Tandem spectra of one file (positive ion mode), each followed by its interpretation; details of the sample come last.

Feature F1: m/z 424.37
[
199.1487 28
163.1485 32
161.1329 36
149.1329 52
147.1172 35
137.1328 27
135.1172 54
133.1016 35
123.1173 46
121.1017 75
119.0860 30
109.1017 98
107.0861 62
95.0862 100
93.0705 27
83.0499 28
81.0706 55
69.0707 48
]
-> By mass alone: 163.1485 C12H19+, 161.1329 C12H17+, 149.1329 C11H17+, 147.1172 C11H15+, 137.1328 C10H17+, 123.1173 C9H15+, 119.0860 C9H11+, 109.1017 C8H13+, 107.0861 C8H11+, 95.0862 C7H11+, 93.0705 C7H9+, 83.0499 C5H7O+. Retention 8.1 min.

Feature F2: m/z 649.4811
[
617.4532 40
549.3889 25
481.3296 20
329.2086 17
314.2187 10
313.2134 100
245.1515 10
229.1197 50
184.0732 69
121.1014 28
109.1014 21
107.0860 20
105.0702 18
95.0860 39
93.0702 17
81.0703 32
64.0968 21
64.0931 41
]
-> By mass alone: 109.1014 C8H13+, 107.0860 C8H11+, 105.0702 C8H9+, 95.0860 C7H11+, 93.0702 C7H9+, 81.0703 C6H9+. Retention 8.2 min.

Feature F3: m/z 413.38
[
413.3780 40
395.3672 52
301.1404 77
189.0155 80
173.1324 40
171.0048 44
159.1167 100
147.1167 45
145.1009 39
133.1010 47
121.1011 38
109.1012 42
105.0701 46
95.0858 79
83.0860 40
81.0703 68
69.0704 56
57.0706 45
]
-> By mass alone: 173.1324 C13H17+, 159.1167 C12H15+, 147.1167 C11H15+, 145.1009 C11H13+, 109.1012 C8H13+, 105.0701 C8H9+, 95.0858 C7H11+, 83.0860 C6H11+, 81.0703 C6H9+, 69.0704 C5H9+, 57.0706 C4H9+. Retention 8.3 min.

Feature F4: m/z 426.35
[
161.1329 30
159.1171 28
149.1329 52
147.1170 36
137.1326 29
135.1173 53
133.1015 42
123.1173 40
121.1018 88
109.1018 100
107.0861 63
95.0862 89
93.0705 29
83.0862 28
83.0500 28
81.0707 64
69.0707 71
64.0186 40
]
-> By mass alone: 161.1329 C12H17+, 159.1171 C12H15+, 149.1329 C11H17+, 147.1170 C11H15+, 137.1326 C10H17+, 123.1173 C9H15+, 109.1018 C8H13+, 107.0861 C8H11+, 95.0862 C7H11+, 93.0705 C7H9+, 83.0862 C6H11+, 64.0186 C4H2N+. Retention 8.1 min.

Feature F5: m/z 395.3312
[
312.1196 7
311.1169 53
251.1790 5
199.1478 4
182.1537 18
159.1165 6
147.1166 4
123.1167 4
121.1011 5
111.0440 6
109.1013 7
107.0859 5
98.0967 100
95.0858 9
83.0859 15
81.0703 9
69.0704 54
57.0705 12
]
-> By mass alone: 159.1165 C12H15+, 111.0440 C6H7O2+, 109.1013 C8H13+, 107.0859 C8H11+, 98.0967 C6H12N+, 95.0858 C7H11+, 83.0859 C6H11+, 81.0703 C6H9+, 69.0704 C5H9+, 57.0705 C4H9+. Retention 8.2 min.

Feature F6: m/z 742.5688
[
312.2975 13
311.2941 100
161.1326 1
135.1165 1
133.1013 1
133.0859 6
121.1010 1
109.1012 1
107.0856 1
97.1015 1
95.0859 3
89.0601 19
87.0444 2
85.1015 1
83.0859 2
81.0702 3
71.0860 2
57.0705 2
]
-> By mass alone: 89.0601 C4H9O2+. Retention 8.3 min.

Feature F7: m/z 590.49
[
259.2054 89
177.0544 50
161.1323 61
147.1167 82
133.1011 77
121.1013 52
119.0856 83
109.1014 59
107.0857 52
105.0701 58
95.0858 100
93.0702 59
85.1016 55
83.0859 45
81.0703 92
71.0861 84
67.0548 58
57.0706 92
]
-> By mass alone: 161.1323 C12H17+, 147.1167 C11H15+, 119.0856 C9H11+, 109.1014 C8H13+, 107.0857 C8H11+, 105.0701 C8H9+, 95.0858 C7H11+, 93.0702 C7H9+, 85.1016 C6H13+, 83.0859 C6H11+, 81.0703 C6H9+, 71.0861 C5H11+, 67.0548 C5H7+, 57.0706 C4H9+. Retention 8.1 min.

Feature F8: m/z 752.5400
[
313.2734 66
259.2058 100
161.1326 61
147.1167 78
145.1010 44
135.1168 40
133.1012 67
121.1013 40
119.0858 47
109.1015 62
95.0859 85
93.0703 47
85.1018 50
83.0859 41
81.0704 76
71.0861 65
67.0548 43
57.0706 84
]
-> By mass alone: 161.1326 C12H17+, 147.1167 C11H15+, 145.1010 C11H13+, 119.0858 C9H11+, 109.1015 C8H13+, 95.0859 C7H11+, 93.0703 C7H9+, 85.1018 C6H13+, 83.0859 C6H11+, 81.0704 C6H9+, 71.0861 C5H11+, 67.0548 C5H7+. Retention 8.2 min.

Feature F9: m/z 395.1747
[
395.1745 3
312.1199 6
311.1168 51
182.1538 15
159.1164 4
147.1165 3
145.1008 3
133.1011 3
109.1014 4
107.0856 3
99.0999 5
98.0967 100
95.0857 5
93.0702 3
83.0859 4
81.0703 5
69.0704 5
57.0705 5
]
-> By mass alone: 98.0967 C6H12N+, 95.0857 C7H11+, 81.0703 C6H9+, 69.0704 C5H9+. Retention 8.2 min.

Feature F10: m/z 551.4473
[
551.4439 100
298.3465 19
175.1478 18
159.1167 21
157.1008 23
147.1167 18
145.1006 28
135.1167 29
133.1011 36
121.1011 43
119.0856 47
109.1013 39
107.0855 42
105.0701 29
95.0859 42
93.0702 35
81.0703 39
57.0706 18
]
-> By mass alone: 159.1167 C12H15+, 157.1008 C12H13+, 147.1167 C11H15+, 119.0856 C9H11+, 109.1013 C8H13+, 107.0855 C8H11+, 105.0701 C8H9+, 95.0859 C7H11+, 93.0702 C7H9+, 81.0703 C6H9+, 57.0706 C4H9+. Retention 8.1 min.

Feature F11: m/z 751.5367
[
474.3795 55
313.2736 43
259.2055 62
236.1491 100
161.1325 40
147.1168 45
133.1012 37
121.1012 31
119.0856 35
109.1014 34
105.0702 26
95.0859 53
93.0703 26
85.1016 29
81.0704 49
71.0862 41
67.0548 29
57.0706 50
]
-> By mass alone: 161.1325 C12H17+, 147.1168 C11H15+, 119.0856 C9H11+, 109.1014 C8H13+, 105.0702 C8H9+, 95.0859 C7H11+, 93.0703 C7H9+, 85.1016 C6H13+, 81.0704 C6H9+, 71.0862 C5H11+, 67.0548 C5H7+. Retention 8.2 min.

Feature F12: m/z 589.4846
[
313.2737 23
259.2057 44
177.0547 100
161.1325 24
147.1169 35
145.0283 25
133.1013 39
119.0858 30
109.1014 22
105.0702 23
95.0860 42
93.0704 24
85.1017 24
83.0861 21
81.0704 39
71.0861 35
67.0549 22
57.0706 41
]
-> By mass alone: 161.1325 C12H17+, 147.1169 C11H15+, 119.0858 C9H11+, 109.1014 C8H13+, 105.0702 C8H9+, 95.0860 C7H11+, 93.0704 C7H9+, 85.1017 C6H13+, 83.0861 C6H11+, 81.0704 C6H9+, 71.0861 C5H11+, 67.0549 C5H7+. Retention 8.1 min.

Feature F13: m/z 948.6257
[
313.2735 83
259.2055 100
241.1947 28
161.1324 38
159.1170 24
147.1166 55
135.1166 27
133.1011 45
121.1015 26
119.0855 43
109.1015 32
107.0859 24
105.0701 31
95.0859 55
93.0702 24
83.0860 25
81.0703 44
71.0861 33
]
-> By mass alone: 161.1324 C12H17+, 159.1170 C12H15+, 147.1166 C11H15+, 119.0855 C9H11+, 109.1015 C8H13+, 107.0859 C8H11+, 105.0701 C8H9+, 95.0859 C7H11+, 93.0702 C7H9+, 83.0860 C6H11+, 81.0703 C6H9+, 71.0861 C5H11+. Retention 8.2 min.

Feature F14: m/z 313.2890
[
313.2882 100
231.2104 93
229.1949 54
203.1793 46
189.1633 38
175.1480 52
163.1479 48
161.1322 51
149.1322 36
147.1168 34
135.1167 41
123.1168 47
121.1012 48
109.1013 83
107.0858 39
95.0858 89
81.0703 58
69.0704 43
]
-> By mass alone: 163.1479 C12H19+, 161.1322 C12H17+, 149.1322 C11H17+, 147.1168 C11H15+, 123.1168 C9H15+, 109.1013 C8H13+, 107.0858 C8H11+, 95.0858 C7H11+, 81.0703 C6H9+, 69.0704 C5H9+. Retention 8.2 min.

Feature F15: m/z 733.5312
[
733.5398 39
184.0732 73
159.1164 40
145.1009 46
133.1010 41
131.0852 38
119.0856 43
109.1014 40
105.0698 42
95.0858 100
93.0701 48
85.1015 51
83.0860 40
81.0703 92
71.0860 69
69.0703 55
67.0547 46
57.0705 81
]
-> By mass alone: 159.1164 C12H15+, 145.1009 C11H13+, 131.0852 C10H11+, 119.0856 C9H11+, 109.1014 C8H13+, 105.0698 C8H9+, 95.0858 C7H11+, 93.0701 C7H9+, 85.1015 C6H13+, 83.0860 C6H11+, 81.0703 C6H9+, 71.0860 C5H11+, 69.0703 C5H9+, 67.0547 C5H7+, 57.0705 C4H9+. Retention 8.2 min.

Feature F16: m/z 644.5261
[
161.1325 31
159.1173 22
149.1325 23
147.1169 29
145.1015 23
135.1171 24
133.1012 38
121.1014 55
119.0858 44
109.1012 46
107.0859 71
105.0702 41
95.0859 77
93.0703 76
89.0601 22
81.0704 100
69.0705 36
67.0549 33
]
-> By mass alone: 161.1325 C12H17+, 159.1173 C12H15+, 149.1325 C11H17+, 147.1169 C11H15+, 145.1015 C11H13+, 119.0858 C9H11+, 109.1012 C8H13+, 107.0859 C8H11+, 105.0702 C8H9+, 95.0859 C7H11+, 93.0703 C7H9+, 89.0601 C4H9O2+, 81.0704 C6H9+, 69.0705 C5H9+, 67.0549 C5H7+. Retention 8.2 min.

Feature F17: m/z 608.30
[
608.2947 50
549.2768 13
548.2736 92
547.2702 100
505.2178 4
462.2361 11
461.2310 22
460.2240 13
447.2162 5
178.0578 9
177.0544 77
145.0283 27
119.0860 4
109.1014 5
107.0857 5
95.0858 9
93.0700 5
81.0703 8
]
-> By mass alone: 109.1014 C8H13+, 107.0857 C8H11+, 95.0858 C7H11+, 81.0703 C6H9+. Retention 8.1 min.

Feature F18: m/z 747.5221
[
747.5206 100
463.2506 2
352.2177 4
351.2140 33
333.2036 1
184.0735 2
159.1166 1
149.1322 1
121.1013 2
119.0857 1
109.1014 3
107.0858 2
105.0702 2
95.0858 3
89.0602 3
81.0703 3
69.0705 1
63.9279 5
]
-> By mass alone: 109.1014 C8H13+, 107.0858 C8H11+, 95.0858 C7H11+, 89.0602 C4H9O2+, 81.0703 C6H9+. Retention 8.3 min.

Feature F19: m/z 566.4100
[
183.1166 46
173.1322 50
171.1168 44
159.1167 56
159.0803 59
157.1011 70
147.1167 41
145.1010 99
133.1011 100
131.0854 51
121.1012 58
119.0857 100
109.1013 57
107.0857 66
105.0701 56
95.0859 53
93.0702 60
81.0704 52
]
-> By mass alone: 173.1322 C13H17+, 171.1168 C13H15+, 159.1167 C12H15+, 157.1011 C12H13+, 147.1167 C11H15+, 145.1010 C11H13+, 131.0854 C10H11+, 119.0857 C9H11+, 109.1013 C8H13+, 107.0857 C8H11+, 105.0701 C8H9+, 95.0859 C7H11+, 93.0702 C7H9+, 81.0704 C6H9+. Retention 8.2 min.

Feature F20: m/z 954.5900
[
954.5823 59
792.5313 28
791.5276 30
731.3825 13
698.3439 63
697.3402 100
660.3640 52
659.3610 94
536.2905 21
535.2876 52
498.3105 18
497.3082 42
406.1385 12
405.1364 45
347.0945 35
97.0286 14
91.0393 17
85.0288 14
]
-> By mass alone: 97.0286 C5H5O2+, 91.0393 C3H7O3+, 85.0288 C4H5O2+. Retention 8.1 min.

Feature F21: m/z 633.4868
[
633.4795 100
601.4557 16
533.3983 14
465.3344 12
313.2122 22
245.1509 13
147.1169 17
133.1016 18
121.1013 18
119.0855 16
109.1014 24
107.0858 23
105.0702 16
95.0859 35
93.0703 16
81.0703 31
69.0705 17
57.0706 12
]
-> By mass alone: 147.1169 C11H15+, 119.0855 C9H11+, 109.1014 C8H13+, 107.0858 C8H11+, 105.0702 C8H9+, 95.0859 C7H11+, 93.0703 C7H9+, 81.0703 C6H9+, 69.0705 C5H9+. Retention 8.2 min.

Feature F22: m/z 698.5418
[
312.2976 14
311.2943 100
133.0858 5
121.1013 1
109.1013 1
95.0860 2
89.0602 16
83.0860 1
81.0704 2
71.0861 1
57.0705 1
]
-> By mass alone: 89.0602 C4H9O2+. Retention 8.3 min.

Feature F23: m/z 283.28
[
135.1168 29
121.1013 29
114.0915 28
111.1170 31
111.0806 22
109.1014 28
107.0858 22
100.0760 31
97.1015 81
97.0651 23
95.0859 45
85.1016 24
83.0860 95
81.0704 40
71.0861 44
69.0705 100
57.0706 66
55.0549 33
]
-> By mass alone: 83.0860 C6H11+, 81.0704 C6H9+, 71.0861 C5H11+, 69.0705 C5H9+, 57.0706 C4H9+, 55.0549 C4H7+. Retention 8.2 min.

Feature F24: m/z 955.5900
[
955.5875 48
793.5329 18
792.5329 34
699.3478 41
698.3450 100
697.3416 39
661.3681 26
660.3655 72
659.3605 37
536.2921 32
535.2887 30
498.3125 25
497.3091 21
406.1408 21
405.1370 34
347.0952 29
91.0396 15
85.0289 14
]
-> By mass alone: 91.0396 C3H7O3+, 85.0289 C4H5O2+. Retention 8.2 min.

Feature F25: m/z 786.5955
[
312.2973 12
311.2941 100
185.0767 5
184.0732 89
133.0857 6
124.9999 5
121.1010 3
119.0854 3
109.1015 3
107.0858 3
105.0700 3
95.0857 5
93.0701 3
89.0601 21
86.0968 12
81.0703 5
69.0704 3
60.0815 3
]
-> By mass alone: 95.0857 C7H11+, 89.0601 C4H9O2+, 86.0968 C5H12N+. Retention 8.3 min.

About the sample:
Species: Euphorbiaceae
MS platform: Q-Exactive Plus
Preparation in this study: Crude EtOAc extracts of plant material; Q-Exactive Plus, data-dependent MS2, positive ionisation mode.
Setting: New Caledonia
Extract: ethyl acetate
Method: Q-Exactive Plus, ddMS2, positive mode
Material: plant crude extract
Data set: New Caledonian Euphorbiaceae part1
Tags: euphorbiaceae, new-caledonia
MassIVE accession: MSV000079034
